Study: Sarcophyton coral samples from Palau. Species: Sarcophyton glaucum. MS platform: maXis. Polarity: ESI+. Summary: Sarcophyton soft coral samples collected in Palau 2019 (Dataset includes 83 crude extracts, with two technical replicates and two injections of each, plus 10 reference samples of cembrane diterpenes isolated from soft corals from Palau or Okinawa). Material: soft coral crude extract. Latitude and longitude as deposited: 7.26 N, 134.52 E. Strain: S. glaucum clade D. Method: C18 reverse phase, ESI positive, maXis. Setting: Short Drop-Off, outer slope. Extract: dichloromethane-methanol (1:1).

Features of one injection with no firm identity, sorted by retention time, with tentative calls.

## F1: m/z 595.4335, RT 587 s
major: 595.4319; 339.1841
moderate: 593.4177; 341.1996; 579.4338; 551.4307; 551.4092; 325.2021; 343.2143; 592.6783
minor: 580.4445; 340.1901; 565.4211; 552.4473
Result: Losses from the precursor: CH2O to 565.4211.

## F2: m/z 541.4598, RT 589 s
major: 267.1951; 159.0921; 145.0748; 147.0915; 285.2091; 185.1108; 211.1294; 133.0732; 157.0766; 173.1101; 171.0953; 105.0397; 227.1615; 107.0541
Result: No confident match or formula.

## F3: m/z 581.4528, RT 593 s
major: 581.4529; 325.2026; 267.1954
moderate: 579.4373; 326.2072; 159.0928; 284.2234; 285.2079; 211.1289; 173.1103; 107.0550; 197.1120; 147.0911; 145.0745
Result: Unknown.

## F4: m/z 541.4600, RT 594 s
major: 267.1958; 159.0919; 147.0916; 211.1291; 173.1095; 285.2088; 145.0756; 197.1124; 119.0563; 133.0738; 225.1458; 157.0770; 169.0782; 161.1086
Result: By mass alone: 145.0756 C9H9N2+.

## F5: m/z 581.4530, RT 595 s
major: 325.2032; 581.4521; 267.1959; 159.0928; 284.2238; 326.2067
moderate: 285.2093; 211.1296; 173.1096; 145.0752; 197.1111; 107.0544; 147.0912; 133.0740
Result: No annotation.

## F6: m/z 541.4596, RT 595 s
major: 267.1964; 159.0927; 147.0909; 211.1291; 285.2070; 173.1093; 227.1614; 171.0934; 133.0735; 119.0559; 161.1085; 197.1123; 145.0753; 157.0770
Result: Unknown.

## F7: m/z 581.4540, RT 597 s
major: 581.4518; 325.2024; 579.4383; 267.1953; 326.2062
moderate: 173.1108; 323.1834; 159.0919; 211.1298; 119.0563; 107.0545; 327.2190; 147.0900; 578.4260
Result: Unassigned.

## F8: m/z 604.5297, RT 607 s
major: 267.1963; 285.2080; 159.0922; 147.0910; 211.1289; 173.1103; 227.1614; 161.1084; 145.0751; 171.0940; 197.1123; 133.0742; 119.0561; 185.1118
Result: No confident match or formula.

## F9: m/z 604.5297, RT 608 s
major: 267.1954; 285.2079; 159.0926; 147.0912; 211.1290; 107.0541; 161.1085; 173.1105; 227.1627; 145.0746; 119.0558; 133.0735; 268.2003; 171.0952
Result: Unknown.

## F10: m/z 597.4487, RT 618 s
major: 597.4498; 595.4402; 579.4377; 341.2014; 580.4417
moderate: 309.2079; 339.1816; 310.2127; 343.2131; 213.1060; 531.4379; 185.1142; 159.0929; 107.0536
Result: Losses from the precursor: H2O to 579.4377.

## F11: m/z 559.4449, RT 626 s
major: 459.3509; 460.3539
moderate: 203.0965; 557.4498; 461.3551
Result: No confident match or formula.

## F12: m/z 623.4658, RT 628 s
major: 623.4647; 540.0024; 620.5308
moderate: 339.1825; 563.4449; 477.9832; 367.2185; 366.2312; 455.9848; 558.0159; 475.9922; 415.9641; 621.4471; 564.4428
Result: Losses from the precursor: C2H4O2 to 563.4449.

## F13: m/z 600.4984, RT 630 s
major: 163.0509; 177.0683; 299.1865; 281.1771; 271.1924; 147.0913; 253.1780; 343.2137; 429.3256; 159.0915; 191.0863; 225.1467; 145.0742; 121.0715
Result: Unassigned.

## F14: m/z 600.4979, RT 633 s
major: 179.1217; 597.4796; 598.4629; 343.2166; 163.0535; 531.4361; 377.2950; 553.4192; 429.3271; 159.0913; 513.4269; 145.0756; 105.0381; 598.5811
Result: By mass alone: 145.0756 C9H9N2+.

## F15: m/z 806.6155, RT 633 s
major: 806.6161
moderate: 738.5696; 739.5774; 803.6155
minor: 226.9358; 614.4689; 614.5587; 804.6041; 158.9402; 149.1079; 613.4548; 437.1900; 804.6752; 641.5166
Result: By mass alone: 149.1079 C9H13N2+.
